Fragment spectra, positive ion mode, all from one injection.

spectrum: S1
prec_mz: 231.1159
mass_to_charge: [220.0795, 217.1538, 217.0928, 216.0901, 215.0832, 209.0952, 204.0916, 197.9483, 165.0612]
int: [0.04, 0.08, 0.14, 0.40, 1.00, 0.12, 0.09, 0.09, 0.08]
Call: Best ion formula, uncertain: C18H15+. The call may need more than this one scan. Some main peaks are unassigned, so the spectrum may be mixed. Observed at 7.0 min.

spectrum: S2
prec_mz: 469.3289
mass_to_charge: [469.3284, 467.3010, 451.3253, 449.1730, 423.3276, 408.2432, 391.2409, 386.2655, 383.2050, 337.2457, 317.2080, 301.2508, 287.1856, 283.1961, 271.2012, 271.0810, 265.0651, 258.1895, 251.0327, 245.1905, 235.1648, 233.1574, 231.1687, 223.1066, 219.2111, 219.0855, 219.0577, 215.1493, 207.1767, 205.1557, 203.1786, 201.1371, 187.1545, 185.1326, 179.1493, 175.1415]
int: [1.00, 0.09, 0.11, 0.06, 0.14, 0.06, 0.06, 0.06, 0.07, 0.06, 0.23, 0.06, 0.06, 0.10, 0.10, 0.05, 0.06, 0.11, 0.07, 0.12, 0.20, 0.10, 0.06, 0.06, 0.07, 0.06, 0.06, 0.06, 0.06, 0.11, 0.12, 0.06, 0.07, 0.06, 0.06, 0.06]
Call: Best ion formula, uncertain: C30H45O4+. This scan alone may not settle the call. Observed at 7.0 min.

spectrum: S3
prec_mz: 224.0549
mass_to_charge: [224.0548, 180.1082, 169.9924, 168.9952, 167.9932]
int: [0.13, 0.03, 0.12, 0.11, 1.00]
ann: ["precursor", null, null, null, "C7H6NS2+"]
Call: Likely formula C11H13NS2 ([M+H]+, ion C11H14NS2+). This scan alone may not settle the call. (p = 0.85). Observed at 7.1 min.
Ranked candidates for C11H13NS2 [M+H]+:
- 2-tert-butylsulfanyl-1,3-benzothiazole, CC(C)(C)Sc1nc2ccccc2s1 (0.17)
- Butylcaptax, CCCCSc1nc2ccccc2s1 (0.05)
- 2-butan-2-ylsulfanyl-1,3-benzothiazole, CCC(C)Sc1nc2ccccc2s1 (0.03)
- not listed (0.75)

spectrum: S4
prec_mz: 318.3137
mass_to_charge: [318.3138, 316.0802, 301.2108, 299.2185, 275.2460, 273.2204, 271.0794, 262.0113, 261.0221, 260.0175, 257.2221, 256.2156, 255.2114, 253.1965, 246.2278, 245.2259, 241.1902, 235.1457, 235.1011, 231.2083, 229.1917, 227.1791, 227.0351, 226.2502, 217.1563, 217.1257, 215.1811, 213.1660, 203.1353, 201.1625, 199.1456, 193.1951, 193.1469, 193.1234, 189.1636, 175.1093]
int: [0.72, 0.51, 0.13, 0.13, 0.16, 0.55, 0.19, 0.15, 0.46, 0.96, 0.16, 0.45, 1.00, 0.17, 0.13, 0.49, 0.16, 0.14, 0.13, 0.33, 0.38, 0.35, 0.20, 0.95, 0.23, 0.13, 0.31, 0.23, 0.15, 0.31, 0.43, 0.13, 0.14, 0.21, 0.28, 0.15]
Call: Best ion formula, uncertain: C22H40N+. This scan alone may not settle the call. Some main peaks are unassigned, so the spectrum may be mixed. Observed at 7.1 min.

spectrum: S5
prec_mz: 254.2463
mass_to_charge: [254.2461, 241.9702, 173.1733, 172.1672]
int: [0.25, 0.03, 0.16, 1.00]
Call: The ion is C16H32NO+. This scan alone may not settle the call. Some main peaks are unassigned, so the spectrum may be mixed. Observed at 7.1 min.

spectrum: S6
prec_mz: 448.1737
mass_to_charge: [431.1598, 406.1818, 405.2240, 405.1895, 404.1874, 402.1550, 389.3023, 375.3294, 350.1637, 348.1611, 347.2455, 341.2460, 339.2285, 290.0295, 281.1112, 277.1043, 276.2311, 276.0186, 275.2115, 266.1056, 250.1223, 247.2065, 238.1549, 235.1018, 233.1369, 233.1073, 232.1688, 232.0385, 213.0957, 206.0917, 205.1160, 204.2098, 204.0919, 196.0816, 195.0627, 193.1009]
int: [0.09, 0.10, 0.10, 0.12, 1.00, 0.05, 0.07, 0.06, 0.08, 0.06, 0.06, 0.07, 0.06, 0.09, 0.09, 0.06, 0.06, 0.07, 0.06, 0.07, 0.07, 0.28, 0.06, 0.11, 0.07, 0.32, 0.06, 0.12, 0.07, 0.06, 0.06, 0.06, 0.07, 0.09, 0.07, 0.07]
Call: Best ion formula, uncertain: C24H27NNaO6+. This scan alone may not settle the call. Observed at 7.1 min.

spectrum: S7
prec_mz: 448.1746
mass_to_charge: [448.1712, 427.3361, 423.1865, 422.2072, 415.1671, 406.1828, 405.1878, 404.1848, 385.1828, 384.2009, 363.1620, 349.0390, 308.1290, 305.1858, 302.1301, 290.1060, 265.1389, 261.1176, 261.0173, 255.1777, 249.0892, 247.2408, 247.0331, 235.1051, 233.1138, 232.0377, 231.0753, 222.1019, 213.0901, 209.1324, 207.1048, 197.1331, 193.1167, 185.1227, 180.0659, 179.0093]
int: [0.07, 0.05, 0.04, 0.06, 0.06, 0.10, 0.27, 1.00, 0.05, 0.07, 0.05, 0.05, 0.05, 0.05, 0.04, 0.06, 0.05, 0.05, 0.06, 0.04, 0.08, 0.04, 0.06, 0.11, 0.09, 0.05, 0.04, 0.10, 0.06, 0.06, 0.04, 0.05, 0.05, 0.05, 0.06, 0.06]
ann: ["precursor", null, null, null, null, null, null, "C23H27NNaO4+", null, null, null, null, "C19H18NO3+", null, null, null, null, null, null, null, "C15H14NaO2+", null, null, null, "C12H18NaO3+", "C13H7NNaO2+", null, null, "C14H13O2+", "C16H17+", null, "C15H17+", null, null, "C9H10NO3+", null]
Call: Best ion formula, uncertain: C24H27NNaO6+. This scan alone may not settle the call. (p = 0.68). Observed at 7.1 min.

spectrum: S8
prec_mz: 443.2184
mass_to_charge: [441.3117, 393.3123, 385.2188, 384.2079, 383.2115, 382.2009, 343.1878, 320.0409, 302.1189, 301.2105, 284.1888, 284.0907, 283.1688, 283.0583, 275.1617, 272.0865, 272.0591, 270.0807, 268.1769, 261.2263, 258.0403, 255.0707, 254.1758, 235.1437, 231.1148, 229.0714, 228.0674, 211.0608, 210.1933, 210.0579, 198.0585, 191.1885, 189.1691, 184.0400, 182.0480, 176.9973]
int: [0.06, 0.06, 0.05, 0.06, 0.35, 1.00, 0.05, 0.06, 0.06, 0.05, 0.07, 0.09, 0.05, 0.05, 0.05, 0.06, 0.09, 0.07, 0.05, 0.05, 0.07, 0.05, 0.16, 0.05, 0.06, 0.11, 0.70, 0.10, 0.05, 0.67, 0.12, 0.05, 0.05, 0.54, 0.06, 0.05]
ann: [null, null, null, null, null, "C23H28NO4+", null, null, null, null, null, "C16H14NO4+", "C19H23O2+", null, null, null, null, null, null, null, "C13H8NO5+", null, "C14H24NO3+", "C13H19N2O2+", null, null, null, null, null, null, null, null, null, "C11H6NO2+", null, null]
Call: Best ion formula, uncertain: C24H31N2O6+. This ion alone may not settle the call. (p = 0.72). Observed at 7.1 min.

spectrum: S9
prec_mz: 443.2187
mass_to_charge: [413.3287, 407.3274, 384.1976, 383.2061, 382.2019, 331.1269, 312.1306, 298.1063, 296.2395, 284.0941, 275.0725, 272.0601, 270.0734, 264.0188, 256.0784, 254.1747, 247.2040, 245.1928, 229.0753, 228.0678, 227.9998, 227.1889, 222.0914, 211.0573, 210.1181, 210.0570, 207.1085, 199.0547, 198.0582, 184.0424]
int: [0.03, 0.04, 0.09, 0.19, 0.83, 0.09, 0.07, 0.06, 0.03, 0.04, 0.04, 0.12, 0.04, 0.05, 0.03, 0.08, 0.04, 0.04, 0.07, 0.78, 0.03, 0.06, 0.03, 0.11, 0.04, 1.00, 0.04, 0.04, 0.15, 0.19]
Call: Best ion formula, uncertain: C24H31N2O6+. This ion alone may not settle the call. Observed at 7.1 min.

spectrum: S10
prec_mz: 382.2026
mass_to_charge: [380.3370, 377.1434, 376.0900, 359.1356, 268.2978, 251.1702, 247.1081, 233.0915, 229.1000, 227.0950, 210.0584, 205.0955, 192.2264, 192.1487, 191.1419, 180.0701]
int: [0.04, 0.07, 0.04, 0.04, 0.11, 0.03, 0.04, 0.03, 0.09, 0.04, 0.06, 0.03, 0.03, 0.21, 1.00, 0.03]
ann: [null, null, null, null, null, null, null, null, null, null, "C10H12NO2S+", null, null, null, "C13H19O+", null]
Call: Best ion formula, uncertain: C20H32NO4S+. This scan alone may not settle the call. (p = 0.76). Observed at 7.1 min.

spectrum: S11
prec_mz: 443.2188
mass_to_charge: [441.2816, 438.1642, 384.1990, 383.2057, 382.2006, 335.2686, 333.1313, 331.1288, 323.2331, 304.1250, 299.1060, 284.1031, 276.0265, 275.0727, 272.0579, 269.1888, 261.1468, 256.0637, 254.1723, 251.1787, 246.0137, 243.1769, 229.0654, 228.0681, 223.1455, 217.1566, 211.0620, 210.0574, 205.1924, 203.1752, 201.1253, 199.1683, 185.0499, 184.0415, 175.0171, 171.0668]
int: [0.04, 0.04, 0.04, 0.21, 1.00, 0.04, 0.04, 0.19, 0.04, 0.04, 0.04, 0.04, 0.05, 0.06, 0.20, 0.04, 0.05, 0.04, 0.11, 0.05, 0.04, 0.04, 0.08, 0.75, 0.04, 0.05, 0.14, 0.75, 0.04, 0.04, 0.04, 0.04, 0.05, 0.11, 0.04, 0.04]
ann: [null, null, null, null, "C23H28NO4+", null, null, "C17H19N2O5+", null, null, null, null, null, null, null, "C19H25O+", null, null, null, "C19H23+", null, null, "C17H9O+", null, null, null, null, null, null, null, null, null, null, null, null, null]
Call: Best ion formula, uncertain: C24H31N2O6+. This ion alone may not settle the call. (p = 0.63). Observed at 7.2 min.

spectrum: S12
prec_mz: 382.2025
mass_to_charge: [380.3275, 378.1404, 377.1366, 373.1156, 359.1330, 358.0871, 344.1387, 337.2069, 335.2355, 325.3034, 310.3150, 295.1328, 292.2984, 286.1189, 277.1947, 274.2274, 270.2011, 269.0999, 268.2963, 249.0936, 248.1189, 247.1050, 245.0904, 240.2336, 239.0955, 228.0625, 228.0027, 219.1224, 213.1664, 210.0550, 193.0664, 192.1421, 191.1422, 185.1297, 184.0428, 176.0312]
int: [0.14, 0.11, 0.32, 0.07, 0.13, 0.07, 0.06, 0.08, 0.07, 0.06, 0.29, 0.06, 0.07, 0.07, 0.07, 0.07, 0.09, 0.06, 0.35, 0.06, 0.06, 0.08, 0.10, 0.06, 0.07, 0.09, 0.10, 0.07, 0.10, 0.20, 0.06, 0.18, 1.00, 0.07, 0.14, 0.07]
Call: Best ion formula, uncertain: C20H32NO4S+. This scan alone may not settle the call. Observed at 7.2 min.

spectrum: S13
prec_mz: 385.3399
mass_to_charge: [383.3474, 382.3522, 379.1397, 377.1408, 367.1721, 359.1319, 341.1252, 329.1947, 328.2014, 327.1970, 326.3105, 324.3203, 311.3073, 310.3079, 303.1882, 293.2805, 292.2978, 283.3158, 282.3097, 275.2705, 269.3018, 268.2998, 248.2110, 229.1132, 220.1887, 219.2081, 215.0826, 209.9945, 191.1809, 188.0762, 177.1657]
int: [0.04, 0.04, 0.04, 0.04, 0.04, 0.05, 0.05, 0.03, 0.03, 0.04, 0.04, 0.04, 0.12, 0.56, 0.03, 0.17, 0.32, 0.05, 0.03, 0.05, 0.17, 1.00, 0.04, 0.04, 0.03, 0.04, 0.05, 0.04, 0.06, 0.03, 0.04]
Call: Best ion formula, uncertain: C22H45N2O3+. This scan alone may not settle the call. Observed at 7.2 min.

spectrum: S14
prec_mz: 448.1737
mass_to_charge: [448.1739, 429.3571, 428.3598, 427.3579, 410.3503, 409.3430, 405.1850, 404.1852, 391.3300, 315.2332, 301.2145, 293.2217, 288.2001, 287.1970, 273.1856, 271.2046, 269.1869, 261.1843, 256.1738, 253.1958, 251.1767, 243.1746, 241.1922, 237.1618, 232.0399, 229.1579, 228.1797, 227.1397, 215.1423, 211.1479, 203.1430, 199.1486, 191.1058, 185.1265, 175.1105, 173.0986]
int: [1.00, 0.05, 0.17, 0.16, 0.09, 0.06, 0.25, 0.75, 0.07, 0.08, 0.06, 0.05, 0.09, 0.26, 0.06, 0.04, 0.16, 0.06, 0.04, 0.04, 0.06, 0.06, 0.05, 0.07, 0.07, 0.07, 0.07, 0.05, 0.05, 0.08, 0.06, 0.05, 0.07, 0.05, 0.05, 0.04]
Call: Best ion formula, uncertain: C24H27NNaO6+. This scan alone may not settle the call. Observed at 7.2 min.

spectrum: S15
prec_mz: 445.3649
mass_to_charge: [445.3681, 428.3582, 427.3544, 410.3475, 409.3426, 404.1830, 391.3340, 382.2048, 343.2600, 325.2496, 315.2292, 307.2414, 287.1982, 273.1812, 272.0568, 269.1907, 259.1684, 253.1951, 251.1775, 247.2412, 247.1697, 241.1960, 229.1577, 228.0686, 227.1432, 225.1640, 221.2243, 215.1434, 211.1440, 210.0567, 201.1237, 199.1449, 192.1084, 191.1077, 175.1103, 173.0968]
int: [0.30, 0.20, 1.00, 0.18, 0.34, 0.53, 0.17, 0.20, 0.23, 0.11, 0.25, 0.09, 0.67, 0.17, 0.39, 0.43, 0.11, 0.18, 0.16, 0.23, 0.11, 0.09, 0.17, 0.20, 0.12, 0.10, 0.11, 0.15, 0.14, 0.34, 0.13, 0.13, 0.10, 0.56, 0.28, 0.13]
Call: The ion is C29H49O3+. This scan alone may not settle the call. Observed at 7.2 min.

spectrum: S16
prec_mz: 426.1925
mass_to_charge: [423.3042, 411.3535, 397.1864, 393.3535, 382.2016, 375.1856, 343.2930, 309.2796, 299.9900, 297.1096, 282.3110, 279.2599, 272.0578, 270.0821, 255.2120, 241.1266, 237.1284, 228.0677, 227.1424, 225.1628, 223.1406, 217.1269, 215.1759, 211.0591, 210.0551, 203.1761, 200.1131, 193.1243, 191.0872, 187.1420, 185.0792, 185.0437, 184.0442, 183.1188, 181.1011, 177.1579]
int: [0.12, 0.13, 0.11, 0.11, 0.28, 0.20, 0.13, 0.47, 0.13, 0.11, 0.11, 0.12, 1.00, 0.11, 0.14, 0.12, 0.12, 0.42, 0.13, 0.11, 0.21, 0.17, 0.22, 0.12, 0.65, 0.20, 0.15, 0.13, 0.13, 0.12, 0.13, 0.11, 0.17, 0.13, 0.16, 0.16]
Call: Best ion formula, uncertain: C24H28NO6+. This ion alone may not settle the call. Observed at 7.2 min.

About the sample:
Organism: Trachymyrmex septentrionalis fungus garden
MS platform: maXis
Material: fungus garden
Extract: dichloromethane/methanol
Method: C18 reversed phase, ESI, maXis Q-TOF
Dataset: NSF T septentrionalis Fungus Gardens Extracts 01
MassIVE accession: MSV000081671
